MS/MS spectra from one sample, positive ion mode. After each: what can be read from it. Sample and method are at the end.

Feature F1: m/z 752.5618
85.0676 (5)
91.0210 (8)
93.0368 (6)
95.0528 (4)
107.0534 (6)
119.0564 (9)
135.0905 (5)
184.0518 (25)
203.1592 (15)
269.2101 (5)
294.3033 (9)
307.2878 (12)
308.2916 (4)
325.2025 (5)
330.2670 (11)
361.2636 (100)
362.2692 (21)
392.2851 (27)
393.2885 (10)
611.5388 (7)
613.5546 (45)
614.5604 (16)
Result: Ion formula probably C43H79NO7P+. This scan alone may not settle the call. Observed at 8.4 min.

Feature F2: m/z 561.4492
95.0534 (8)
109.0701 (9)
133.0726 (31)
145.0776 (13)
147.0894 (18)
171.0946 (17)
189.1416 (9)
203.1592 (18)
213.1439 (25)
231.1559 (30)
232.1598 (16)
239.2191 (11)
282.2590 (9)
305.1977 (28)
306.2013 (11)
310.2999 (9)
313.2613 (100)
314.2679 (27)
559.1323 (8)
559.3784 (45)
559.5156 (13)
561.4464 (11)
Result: No annotation. Observed at 8.5 min.

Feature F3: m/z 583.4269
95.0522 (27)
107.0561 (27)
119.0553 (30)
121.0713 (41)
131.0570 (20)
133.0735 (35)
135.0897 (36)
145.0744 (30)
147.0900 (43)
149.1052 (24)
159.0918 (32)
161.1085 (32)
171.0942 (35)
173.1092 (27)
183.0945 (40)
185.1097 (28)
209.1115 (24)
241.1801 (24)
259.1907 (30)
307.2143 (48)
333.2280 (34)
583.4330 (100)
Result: Small ions: 159.0918 C10H11N2+. Possible markers: 159.0918 (tryptophan immonium). Observed at 8.5 min.

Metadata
Listed for the study as a whole: Sarcophyton glaucum, Sarcophyton trocheliophorum
Mass spectrometer: maXis
Extract: dichloromethane-methanol (1:1)
Method: C18 reverse phase, ESI positive, maXis
Study: Sarcophyton coral samples from Palau
